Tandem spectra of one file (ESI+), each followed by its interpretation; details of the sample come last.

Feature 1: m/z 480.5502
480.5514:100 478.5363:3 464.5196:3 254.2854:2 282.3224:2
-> Ion formula probably C33H70N+. Elutes at 11.8 min.

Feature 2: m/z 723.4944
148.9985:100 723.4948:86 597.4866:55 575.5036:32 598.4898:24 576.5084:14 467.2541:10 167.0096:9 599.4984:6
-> [M+Na]+ of C39H73O8P; a weak lead is CCCCCC=CCC=CCCCCCCCC(=O)OCC(COP(=O)(O)OCC)OC(=O)CCCCCCCCCCCCCCC or something close to it. Likely class: Glycerophospholipids. Elutes at 11.4 min.
Ranked candidates for C39H73O8P [M+Na]+: 1-palmitoyl-2-linoleoyl-glycero-3-phosphoethanol, CCCCCC=CCC=CCCCCCCCC(=O)OC(COC(=O)CCCCCCCCCCCCCCC)COP(=O)(O)OCC, p=30%; CCCCCC=CCC=CCCCCCCCC(=O)OCC(COP(=O)(O)OCC)OC(=O)CCCCCCCCCCCCCCC, p=20%; CCCCCC=CCC=CCCCCCCCC(=O)OC(COC(=O)C(C)CCCCCCCCCCCCC)COP(=O)(O)OCC, p=4%; something else, p=46%
Fragment ions: 723.4948 = C39H73NaO8P+ precursor; 467.2541 = C23H41NaO6P+; 167.0096 = C2H9NaO5P+; 148.9985 = C2H7NaO4P+

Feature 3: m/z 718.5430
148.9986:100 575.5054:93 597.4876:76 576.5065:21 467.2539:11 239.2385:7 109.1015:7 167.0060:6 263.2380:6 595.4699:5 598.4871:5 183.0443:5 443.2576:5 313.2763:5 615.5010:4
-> The ion is C39H77NO8P+. Likely class: Glycerophospholipids. Elutes at 11.4 min.
Fragment ions: 615.5010 = C39H67O5+; 597.4876 = C32H70O7P+; 595.4699 = C32H68O7P+; 575.5054 = C37H67O4+; 313.2763 = C19H37O3+; 263.2380 = C18H31O+; 239.2385 = C16H31O+; 183.0443 = C12H7O2+; 109.1015 = C8H13+

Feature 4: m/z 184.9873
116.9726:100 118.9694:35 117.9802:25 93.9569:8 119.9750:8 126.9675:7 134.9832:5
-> Likely inorganic or metal-containing ion. Elutes at 12.2 min.

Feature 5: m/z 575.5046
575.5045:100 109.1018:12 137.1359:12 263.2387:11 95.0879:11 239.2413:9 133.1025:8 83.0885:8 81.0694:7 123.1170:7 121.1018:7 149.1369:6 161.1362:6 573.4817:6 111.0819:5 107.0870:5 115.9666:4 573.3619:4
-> Ion formula probably C37H67O4+. The call may need more than this one scan. Elutes at 11.4 min.

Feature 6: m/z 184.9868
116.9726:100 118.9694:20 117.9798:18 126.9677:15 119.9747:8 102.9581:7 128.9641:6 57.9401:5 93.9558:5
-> Likely inorganic or metal-containing ion. Elutes at 11.6 min.

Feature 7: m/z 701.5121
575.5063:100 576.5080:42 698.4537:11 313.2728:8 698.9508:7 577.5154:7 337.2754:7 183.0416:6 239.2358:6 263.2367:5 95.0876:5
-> [M+H]+ of C39H73O8P; a weak lead is CCCCCC=CCC=CCCCCCCCC(=O)OCC(COP(=O)(O)OCC)OC(=O)CCCCCCCCCCCCCCC or something close to it. This ion alone may not settle the call. Elutes at 11.9 min.
Fragment ions: 575.5063 = C37H67O4+; 337.2754 = C21H37O3+

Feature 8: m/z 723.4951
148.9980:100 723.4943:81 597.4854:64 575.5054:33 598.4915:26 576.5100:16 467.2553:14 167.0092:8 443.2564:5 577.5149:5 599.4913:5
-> [M+Na]+ of C39H73O8P; a weak lead is CCCCCC=CCC=CCCCCCCCC(=O)OCC(COP(=O)(O)OCC)OC(=O)CCCCCCCCCCCCCCC or something close to it. Likely class: Glycerophospholipids. Elutes at 12.0 min.
Ranked candidates for C39H73O8P [M+Na]+: 1-palmitoyl-2-linoleoyl-glycero-3-phosphoethanol, CCCCCC=CCC=CCCCCCCCC(=O)OC(COC(=O)CCCCCCCCCCCCCCC)COP(=O)(O)OCC, p=30%; CCCCCC=CCC=CCCCCCCCC(=O)OCC(COP(=O)(O)OCC)OC(=O)CCCCCCCCCCCCCCC, p=20%; CCCCCC=CCC=CCCCCCCCC(=O)OC(COC(=O)C(C)CCCCCCCCCCCCC)COP(=O)(O)OCC, p=4%; something else, p=46%
Fragment ions: 723.4943 = C39H73NaO8P+ precursor; 467.2553 = C23H41NaO6P+; 167.0092 = C2H9NaO5P+; 148.9980 = C2H7NaO4P+

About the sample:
Study organism: Homo sapiens
Instrument: maXis II
Material: orange
Food description: Orange fruit
Dataset: Foodomics - Workshop Dataset
